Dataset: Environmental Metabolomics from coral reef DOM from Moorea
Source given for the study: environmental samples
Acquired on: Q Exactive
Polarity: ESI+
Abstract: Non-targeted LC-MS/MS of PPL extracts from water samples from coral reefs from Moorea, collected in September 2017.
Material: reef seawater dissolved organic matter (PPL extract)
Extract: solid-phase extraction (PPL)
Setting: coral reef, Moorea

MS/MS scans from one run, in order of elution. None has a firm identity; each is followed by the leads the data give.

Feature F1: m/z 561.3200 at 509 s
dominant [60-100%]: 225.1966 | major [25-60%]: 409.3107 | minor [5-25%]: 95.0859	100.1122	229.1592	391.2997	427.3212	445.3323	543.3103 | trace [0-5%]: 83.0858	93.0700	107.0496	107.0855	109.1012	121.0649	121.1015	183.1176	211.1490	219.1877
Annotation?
Precursor loses H2O to 543.3103. Low-mass fragments fit 100.1122 C6H14N+, 95.0859 C7H11+.

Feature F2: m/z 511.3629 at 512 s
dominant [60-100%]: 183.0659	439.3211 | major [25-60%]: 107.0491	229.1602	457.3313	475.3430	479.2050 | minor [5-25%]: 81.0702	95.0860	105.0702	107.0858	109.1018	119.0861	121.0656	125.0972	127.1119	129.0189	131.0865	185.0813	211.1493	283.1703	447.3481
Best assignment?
Ion formula probably C29H51O7+. (p = 0.57).
Fragment ions: 81.0702: C6H9+ | 95.0860: C7H11+ | 105.0702: C8H9+ | 107.0491: C7H7O+ | 107.0858: C8H11+ | 109.1018: C8H13+ | 119.0861: C9H11+ | 121.0656: C8H9O+ | 125.0972: C8H13O+ | 127.1119: C8H15O+ | 129.0189: C5H5O4+ | 131.0865: C10H11+ | 183.0659: C9H11O4+ | 185.0813: C9H13O4+ | 211.1493: C16H19+ | 439.3211: C29H43O3+ (H8O4 lost) | 447.3481: C28H47O4+ (CH2O2 + H2O lost) | 457.3313: C29H45O4+ (3 H2O lost) | 475.3430: C29H47O5+ (2 H2O lost)

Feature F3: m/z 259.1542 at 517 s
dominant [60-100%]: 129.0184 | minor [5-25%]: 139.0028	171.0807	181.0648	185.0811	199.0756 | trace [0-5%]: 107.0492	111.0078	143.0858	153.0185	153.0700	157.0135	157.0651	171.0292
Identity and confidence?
Likely formula C13H22O5 ([M+H]+, ion C13H23O5+). Likely class: Keto acids and derivatives. This scan alone may not settle the call. (p = 0.89).
Candidates for C13H22O5 [M+H]+, with the chance of each: bis(2-methylpropyl) 3-oxopentanedioate, CC(C)COC(=O)CC(=O)CC(=O)OCC(C)C, p=11% | dibutyl 3-oxopentanedioate, CCCCOC(=O)CC(=O)CC(=O)OCCCC, p=6% | dibutyl 2-acetylpropanedioate, CCCCOC(=O)C(C(C)=O)C(=O)OCCCC, p=5% | bis(2-methylpropyl) 2-acetylpropanedioate, CC(=O)C(C(=O)OCC(C)C)C(=O)OCC(C)C, p=4% | not listed, p=74%
Fragment ions: 129.0184: C5H5O4+ | 171.0807: C12H11O+ (CH12O4 lost) | 185.0811: C9H13O4+ (C4H10O lost)

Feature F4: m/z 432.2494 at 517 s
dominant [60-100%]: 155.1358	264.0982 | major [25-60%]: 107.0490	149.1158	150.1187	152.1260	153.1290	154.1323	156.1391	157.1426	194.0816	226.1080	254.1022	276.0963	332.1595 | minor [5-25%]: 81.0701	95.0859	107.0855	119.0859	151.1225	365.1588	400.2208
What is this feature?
Low-mass fragments fit 156.1391 C9H18NO+, 151.1225 C9H15N2+, 119.0859 C9H11+, 107.0855 C8H11+, 107.0490 C7H7O+, 95.0859 C7H11+, 81.0701 C6H9+.

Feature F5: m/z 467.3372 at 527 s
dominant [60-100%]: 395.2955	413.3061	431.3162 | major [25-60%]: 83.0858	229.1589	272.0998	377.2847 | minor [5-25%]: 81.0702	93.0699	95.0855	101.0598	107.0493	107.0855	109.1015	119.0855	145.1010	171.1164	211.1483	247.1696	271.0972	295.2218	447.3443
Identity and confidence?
Likely formula C27H46O6 ([M+H]+, ion C27H47O6+). (p = 0.85).
Fragment ions: 81.0702: C6H9+ | 83.0858: C6H11+ | 93.0699: C7H9+ | 95.0855: C7H11+ | 101.0598: C5H9O2+ | 107.0493: C7H7O+ | 107.0855: C8H11+ | 109.1015: C8H13+ | 119.0855: C9H11+ | 145.1010: C11H13+ | 171.1164: C13H15+ | 211.1483: C16H19+ | 229.1589: C16H21O+ | 247.1696: C16H23O2+ | 377.2847: C27H37O+ (H10O5 lost) | 395.2955: C27H39O2+ (H8O4 lost) | 413.3061: C27H41O3+ (3 H2O lost) | 431.3162: C27H43O4+ (2 H2O lost)

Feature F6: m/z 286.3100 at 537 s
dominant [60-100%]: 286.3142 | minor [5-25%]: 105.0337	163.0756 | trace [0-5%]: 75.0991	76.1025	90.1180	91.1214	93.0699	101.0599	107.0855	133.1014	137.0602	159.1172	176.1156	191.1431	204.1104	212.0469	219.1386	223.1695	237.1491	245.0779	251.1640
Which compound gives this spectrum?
Unknown.

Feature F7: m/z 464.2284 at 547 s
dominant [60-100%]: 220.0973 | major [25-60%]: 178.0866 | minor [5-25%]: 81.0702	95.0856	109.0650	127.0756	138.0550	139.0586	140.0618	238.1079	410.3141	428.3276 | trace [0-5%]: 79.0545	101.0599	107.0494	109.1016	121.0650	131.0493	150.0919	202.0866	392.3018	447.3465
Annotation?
Likely formula C24H33NO8 ([M+H]+, ion C24H34NO8+). (p = 0.84).
Fragment ions: 81.0702: C6H9+ | 95.0856: C7H11+ | 107.0494: C7H7O+ | 109.0650: C7H9O+ | 121.0650: C8H9O+ | 127.0756: C7H11O2+ | 131.0493: C9H7O+ | 138.0550: C7H8NO2+ | 178.0866: C10H12NO2+ | 220.0973: C12H14NO3+ | 238.1079: C12H16NO4+

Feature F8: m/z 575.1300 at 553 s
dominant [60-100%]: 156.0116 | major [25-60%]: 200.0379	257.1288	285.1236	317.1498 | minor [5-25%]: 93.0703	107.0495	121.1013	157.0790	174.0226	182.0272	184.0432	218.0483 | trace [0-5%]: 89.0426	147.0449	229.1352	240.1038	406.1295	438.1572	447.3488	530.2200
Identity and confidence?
Low-mass fragments fit 121.1013 C9H13+, 107.0495 C7H7O+, 93.0703 C7H9+.
